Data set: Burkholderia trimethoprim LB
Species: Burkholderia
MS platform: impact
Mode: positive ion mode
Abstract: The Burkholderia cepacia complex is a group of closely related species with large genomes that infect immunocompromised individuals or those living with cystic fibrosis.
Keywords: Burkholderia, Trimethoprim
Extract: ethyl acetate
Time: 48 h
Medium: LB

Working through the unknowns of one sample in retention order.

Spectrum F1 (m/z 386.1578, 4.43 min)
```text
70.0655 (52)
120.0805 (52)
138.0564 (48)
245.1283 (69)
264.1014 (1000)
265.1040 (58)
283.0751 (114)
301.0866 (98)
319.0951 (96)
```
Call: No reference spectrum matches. Formula: undetermined. Fragments with one fitting formula: 120.0805 C8H10N+, 70.0655 C4H8N+.

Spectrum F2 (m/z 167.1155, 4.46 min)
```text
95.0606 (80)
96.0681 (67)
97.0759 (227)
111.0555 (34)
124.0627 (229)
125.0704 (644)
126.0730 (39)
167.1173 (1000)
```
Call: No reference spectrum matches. Formula: undetermined. Fragments with one fitting formula: 97.0759 C5H9N2+, 95.0606 C5H7N2+.

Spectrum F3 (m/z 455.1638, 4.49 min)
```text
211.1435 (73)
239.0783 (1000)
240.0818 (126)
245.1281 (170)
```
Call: Ion formula probably C24H24N4NaO4+. Confidence 0.58.

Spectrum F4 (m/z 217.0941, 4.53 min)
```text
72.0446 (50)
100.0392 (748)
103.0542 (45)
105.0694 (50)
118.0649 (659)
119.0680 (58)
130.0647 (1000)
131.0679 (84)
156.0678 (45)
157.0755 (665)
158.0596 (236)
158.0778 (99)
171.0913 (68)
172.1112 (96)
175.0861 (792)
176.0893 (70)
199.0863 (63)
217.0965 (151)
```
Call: C12H13N2O2+; most likely C12H12N2O2 as [M+H]+. No structure assigned. Confidence 0.88.
Peaks:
- 72.0446 C3H6NO+
- 100.0392 C4H6NO2+
- 103.0542 C8H7+
- 105.0694 C8H9+
- 118.0649 C8H8N+ (C4H5NO2 lost)
- 130.0647 C9H8N+ (C3H5NO2 lost)
- 157.0755 C10H9N2+ (C2H4O2 lost)
- 158.0596 C10H8NO+ (C2H5NO lost)
- 171.0913 C11H11N2+ (CH2O2 lost)
- 175.0861 C10H11N2O+ (C2H2O lost)
- 199.0863 C12H11N2O+ (H2O lost)
- 217.0965 precursor
Candidates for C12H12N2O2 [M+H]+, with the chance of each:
- 15% N-Acetyl-beta-oxotryptamine, CC(=O)NCC(=O)c1c[nH]c2ccccc12
- 85% none of these

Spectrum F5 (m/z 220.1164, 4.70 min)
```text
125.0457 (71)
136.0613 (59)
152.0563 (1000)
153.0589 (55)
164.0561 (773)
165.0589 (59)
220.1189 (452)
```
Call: C10H14N5O+; most likely C10H13N5O as [M+H]+. No structure assigned. Confidence 0.85.
Peaks:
- 125.0457 C4H5N4O+ (C6H9N lost)
- 136.0613 C5H6N5+ (C5H8O lost)
- 152.0563 C5H6N5O+ (C5H8 lost)
- 164.0561 C6H6N5O+ (C4H8 lost)
- 220.1189 precursor

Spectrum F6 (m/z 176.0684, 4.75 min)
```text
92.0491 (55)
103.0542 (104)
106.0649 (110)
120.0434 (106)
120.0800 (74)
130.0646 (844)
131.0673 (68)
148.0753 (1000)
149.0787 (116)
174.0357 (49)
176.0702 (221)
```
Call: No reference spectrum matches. Formula: undetermined. Fragments with one fitting formula: 106.0649 C7H8N+.

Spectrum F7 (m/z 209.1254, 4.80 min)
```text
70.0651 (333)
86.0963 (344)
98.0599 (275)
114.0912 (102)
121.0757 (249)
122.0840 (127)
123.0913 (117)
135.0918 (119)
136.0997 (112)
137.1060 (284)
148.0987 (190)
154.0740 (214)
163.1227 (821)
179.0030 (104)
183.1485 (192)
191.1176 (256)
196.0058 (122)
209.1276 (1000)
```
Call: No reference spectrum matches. Formula: undetermined. Fragments with one fitting formula: 86.0963 C5H12N+, 70.0651 C4H8N+.

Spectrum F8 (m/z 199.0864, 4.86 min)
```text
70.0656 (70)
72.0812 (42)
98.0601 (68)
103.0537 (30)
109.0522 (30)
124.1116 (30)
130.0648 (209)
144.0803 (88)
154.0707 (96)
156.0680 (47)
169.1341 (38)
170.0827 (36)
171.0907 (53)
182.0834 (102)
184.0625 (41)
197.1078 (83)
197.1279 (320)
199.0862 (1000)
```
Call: Ion formula probably C12H11N2O+.

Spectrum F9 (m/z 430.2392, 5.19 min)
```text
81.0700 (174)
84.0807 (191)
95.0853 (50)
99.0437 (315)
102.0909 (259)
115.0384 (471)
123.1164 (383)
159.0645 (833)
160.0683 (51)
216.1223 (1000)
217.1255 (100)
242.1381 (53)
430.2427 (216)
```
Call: Likely COC(=O)CCC(=O)OCCN1C(C)(C)CC(OC(=O)CCC(=O)OC)CC1(C)C (C21H35NO8, [M+H]+). Class: Carboxylic acids and derivatives. Confidence 0.77.
Peaks:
- 81.0700 C6H9+
- 84.0807 C5H10N+ tetrahydropyridinium (piperidine type)
- 95.0853 C7H11+
- 99.0437 C5H7O2+
- 102.0909 C5H12NO+
- 115.0384 C5H7O3+ (piece *C(=O)CCC(=O)OC)
- 123.1164 C9H15+
- 159.0645 C7H11O4+ (piece *CCOC(=O)CCC(=O)OC)
- 216.1223 C10H18NO4+
- 242.1381 C12H20NO4+
- 430.2427 precursor
Candidates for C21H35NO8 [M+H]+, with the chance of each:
- 77% COC(=O)CCC(=O)OCCN1C(C)(C)CC(OC(=O)CCC(=O)OC)CC1(C)C
- 23% none of these

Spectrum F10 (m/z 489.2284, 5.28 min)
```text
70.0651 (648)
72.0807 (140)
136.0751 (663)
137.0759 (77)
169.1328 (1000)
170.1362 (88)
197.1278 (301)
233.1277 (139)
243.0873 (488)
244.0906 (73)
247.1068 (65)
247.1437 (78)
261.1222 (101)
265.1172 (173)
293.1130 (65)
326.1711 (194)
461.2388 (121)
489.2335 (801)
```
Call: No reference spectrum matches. Formula: undetermined. Fragments with one fitting formula: 72.0807 C4H10N+, 70.0651 C4H8N+.

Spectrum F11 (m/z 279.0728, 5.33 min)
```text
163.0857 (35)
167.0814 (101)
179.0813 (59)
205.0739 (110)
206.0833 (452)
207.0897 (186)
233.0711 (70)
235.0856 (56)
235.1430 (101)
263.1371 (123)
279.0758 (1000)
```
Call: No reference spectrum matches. Candidate ion formulas, none certain: C14H12N2NaO3+ (score 0.08, explains 72%). Neutral losses: C2H2O3 to 205.0739.

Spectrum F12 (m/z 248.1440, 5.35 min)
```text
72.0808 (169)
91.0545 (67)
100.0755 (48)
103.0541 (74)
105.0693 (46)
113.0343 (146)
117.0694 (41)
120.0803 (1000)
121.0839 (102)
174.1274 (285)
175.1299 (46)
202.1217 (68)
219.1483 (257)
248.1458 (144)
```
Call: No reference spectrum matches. Candidate ion formulas, none certain: C18H18N+ (score 0.55, explains 56%). If C18H18N+: fragments: 120.0803 C8H10N+, 117.0694 C9H9+, 105.0693 C8H9+, 103.0541 C8H7+, 91.0545 C7H7+, 72.0808 C4H10N+.

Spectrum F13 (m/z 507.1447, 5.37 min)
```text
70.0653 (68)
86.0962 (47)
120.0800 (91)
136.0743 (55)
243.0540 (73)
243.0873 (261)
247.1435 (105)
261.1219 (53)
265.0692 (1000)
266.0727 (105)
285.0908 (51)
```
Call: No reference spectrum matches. Candidate ion formulas, none certain: C19H27N2O14+ (score 0.27, explains 100%). Fragments with one fitting formula: 70.0653 C4H8N+.

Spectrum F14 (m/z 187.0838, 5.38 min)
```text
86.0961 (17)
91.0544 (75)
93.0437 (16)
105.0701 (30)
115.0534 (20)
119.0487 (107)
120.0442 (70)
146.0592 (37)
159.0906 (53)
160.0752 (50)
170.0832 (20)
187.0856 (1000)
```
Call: Ion formula probably C11H11N2O+. Confidence 0.89.
Peaks:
- 91.0544 C7H7+ (C4H4N2O lost)
- 93.0437 C5H5N2+ (C6H6O lost)
- 105.0701 C8H9+ (C3H2N2O lost)
- 115.0534 C9H7+ (C2H4N2O lost)
- 119.0487 C8H7O+ (C3H4N2 lost)
- 120.0442 C7H6NO+ (C4H5N lost)
- 146.0592 C9H8NO+ (C2H3N lost)
- 159.0906 C10H11N2+ (CO lost)
- 160.0752 C10H10NO+ (HCN lost)
- 187.0856 precursor

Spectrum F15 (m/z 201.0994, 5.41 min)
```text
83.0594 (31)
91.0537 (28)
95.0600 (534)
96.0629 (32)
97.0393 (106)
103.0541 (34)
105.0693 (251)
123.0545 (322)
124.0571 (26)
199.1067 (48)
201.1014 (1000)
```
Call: C12H13N2O+; most likely C12H12N2O as [M+H]+. No structure assigned. Confidence 0.87.
Peaks:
- 83.0594 C4H7N2+
- 91.0537 C7H7+
- 95.0600 C5H7N2+
- 97.0393 C4H5N2O+
- 103.0541 C8H7+ (C4H6N2O lost)
- 105.0693 C8H9+ (C4H4N2O lost)
- 123.0545 C6H7N2O+ (C6H6 lost)
- 201.1014 precursor
